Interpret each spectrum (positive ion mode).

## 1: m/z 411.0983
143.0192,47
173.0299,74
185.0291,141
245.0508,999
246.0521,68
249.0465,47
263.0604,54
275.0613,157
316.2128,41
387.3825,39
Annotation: Ranked ion formulas (unconfirmed): C19H18F3N2O3S+ 0.46. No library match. Retention 398 s.

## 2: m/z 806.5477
89.0598,201 [C4H9O2+ (piece *CCOCCO)]
133.0861,100
199.1692,999 [C12H23O2+ (piece *CCOC(=O)CCCCCCCCC)]
200.1728,53
Annotation: Likely CCCCCCCCCC(=O)OCCOCCOCCOCCOCCOCCOCCOCCOCCOCCOCCOCCOCCOCCO (C38H76O16, [M+NH4]+). Retention 249 s.
Chance of each structure for C38H76O16 [M+NH4]+: CCCCCCCCCC(=O)OCCOCCOCCOCCOCCOCCOCCOCCOCCOCCOCCOCCOCCOCCO, p=73%; none of these, p=27%

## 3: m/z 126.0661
59.0608,35 [C2H7N2+ (C3HNO lost)]
69.0338,16 [C4H5O+ (CH3N3 lost)]
81.0336,51
84.0445,144 [C4H6NO+ (CH2N2 lost)]
84.0556,25 [C3H6N3+ (C2H2O lost)]
84.0808,18
85.0397,48 [C3H5N2O+ (C2H3N lost)]
85.0760,19
109.0284,150
126.0662,999 [C5H8N3O+ precursor]
Annotation: Ion formula C5H8N3O+; adduct and structure open. Retention 359 s.

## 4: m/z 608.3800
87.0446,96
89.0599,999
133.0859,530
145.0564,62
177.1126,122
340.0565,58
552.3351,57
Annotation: Small ions: 89.0599 C4H9O2+, 87.0446 C4H7O2+. Commonly read as 89.0599 (polyethylene glycol unit), though other structures fit. Formula: undetermined. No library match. Retention 381 s.

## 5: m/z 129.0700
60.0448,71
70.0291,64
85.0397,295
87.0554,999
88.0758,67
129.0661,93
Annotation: Formula: undetermined. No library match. Retention 377 s.

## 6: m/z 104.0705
56.0500,711 [C3H6N+ (CH4O2 lost)]
57.0340,49 [C3H5O+ (CH5NO lost)]
58.0656,82 [C3H8N+ (CH2O2 lost)]
59.0609,63
60.0448,999 [C2H6NO+ (C2H4O lost)]
61.0401,436
61.0482,61
62.9295,47
74.0603,57 [C3H8NO+ (CH2O lost)]
104.0706,122 [C4H10NO2+ precursor]
Annotation: Likely formula C4H9NO2 ([M+H]+, ion C4H10NO2+). Retention 316 s.

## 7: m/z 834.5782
87.0439,31
89.0597,232 [C4H9O2+]
133.0859,140
227.2006,999 [C14H27O2+]
228.2039,46
Annotation: Likely CCCCCCCCCCCC(=O)OCCOCCOCCOCCOCCOCCOCCOCCOCCOCCOCCOCCOCCOCCO or a close isomer (C40H80O16, [M+NH4]+). Likely class: Fatty Acyls. Retention 276 s.
Chance of each structure for C40H80O16 [M+NH4]+: CCCCCCCCCCCC(=O)OCCOCCOCCOCCOCCOCCOCCOCCOCCOCCOCCOCCOCCOCCO, p=75%; none of these, p=25%

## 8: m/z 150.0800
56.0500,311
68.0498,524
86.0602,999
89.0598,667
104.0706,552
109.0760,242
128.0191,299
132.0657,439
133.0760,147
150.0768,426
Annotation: Small ions: 109.0760 C6H9N2+, 56.0500 C3H6N+. Formula: undetermined. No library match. Retention 367 s.

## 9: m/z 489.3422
69.0338,694 [C4H5O+]
81.0337,224 [C5H5O+]
81.0699,170 [C6H9+]
83.0492,288 [C5H7O+]
95.0855,197 [C7H11+]
111.0439,227 [C6H7O2+]
129.0546,999 [C6H9O3+]
147.0651,185 [C6H11O4+]
265.2523,229 [C18H33O+]
411.3111,586 [C24H43O5+ (C2H6O3 lost)]
Annotation: Likely formula C26H48O8 ([M+H]+, ion C26H49O8+). Retention 290 s.

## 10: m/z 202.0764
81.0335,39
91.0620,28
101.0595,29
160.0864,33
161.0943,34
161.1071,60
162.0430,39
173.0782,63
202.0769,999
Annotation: Ion formula probably C7H14NaO5+. What was isolated is the M+1 isotope of that ion. Retention 461 s.

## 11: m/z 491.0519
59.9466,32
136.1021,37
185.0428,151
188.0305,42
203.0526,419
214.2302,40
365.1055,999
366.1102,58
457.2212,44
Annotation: Ranked ion formulas (unconfirmed): C14H22N4NaO8P2S+ 0.28. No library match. Retention 416 s.

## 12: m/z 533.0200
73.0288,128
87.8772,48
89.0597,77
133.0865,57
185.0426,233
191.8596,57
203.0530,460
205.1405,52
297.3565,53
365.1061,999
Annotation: Small ions: 89.0597 C4H9O2+, 73.0288 C3H5O2+. Formula: undetermined. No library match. Retention 389 s.

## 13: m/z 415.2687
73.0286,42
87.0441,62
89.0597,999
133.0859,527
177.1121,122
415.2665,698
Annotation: Ranked ion formulas (unconfirmed): C22H39O7+ 0.88. If right, neutral C22H38O7, [M+H]+. Assuming C22H39O7+: peaks explained: 177.1121 C8H17O4+, 89.0597 C4H9O2+, 87.0441 C4H7O2+, 73.0286 C3H5O2+. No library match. Retention 251 s.

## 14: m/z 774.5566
89.0599,188 [C4H9O2+]
133.0861,123
255.2316,999 [C16H31O2+]
256.2354,31
Annotation: Likely CCCCCCCCCCCCCC(=O)OCCOCCOCCOCCOCCOCCOCCOCCOCCOCCOCCOCCO or a close isomer (C38H76O14, [M+NH4]+). Retention 305 s.
Chance of each structure for C38H76O14 [M+NH4]+: CCCCCCCCCCCCCC(=O)OCCOCCOCCOCCOCCOCCOCCOCCOCCOCCOCCOCCO, p=71%; none of these, p=29%

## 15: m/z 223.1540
73.0287,999 [C3H5O2+]
73.0651,312 [C4H9O+]
89.0598,856 [C4H9O2+]
117.0910,246 [C6H13O2+]
133.0861,255
155.9748,329
156.9828,129
177.9565,260
195.1228,132 [C8H19O5+ (C2H4 lost)]
200.9725,268
Annotation: Tentatively 3,6,9,12-Tetraoxatetradecan-1-ol, CCOCCOCCOCCOCCO or a related isomer (C10H22O5, [M+H]+). Retention 553 s.
Chance of each structure for C10H22O5 [M+H]+: 3,6,9,12-Tetraoxatetradecan-1-ol, CCOCCOCCOCCOCCO, p=41%; none of these, p=59%

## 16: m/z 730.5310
89.0598,160 [C4H9O2+]
133.0860,110
255.2317,999 [C16H31O2+]
256.2354,80
Annotation: Likely CCCCCCCCCCCCCC(=O)OCCOCCOCCOCCOCCOCCOCCOCCOCCOCCOCCO or a close isomer (C36H72O13, [M+NH4]+). Retention 306 s.
Chance of each structure for C36H72O13 [M+NH4]+: CCCCCCCCCCCCCC(=O)OCCOCCOCCOCCOCCOCCOCCOCCOCCOCCOCCO, p=74%; none of these, p=26%

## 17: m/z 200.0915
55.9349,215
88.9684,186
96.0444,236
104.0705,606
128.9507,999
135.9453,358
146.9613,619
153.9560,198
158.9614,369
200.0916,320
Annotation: Ion formula probably C9H14NO4+. Possibly formed in the source. Much of the strong signal is not assigned to this ion. Retention 543 s.

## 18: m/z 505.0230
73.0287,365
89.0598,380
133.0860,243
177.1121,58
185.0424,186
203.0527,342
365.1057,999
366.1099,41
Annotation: Small ions: 89.0598 C4H9O2+, 73.0287 C3H5O2+. Commonly read as 89.0598 (polyethylene glycol unit), though other structures fit. Formula: undetermined. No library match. Retention 352 s.

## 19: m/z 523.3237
80.9480,196
89.0598,287
185.0420,193 [C6H10NaO5+]
203.0524,427 [C6H12NaO6+]
365.1054,999
365.2671,189
366.1094,97
381.2982,61 [C21H42NaO4+]
463.3036,522 [C25H44NaO6+ (C2H4O2 lost)]
523.3265,984 [C27H48NaO8+ precursor]
Annotation: Ion formula probably C27H48NaO8+. Retention 347 s.

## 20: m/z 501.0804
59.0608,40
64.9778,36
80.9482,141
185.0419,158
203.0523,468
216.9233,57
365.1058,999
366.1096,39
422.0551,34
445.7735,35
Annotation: Ranked ion formulas (unconfirmed): C19H21N2O12S+ 0.13. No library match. Retention 464 s.

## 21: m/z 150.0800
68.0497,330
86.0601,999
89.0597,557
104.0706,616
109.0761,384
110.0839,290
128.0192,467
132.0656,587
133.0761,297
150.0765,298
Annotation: Small ions: 109.0761 C6H9N2+. Formula: undetermined. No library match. Retention 345 s.

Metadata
Source given for the study: environmental samples
Mass spectrometer: Q Exactive
Preparation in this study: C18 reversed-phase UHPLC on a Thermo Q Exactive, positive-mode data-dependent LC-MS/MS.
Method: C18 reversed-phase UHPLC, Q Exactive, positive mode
Dataset: EMP 500 Metabolomics
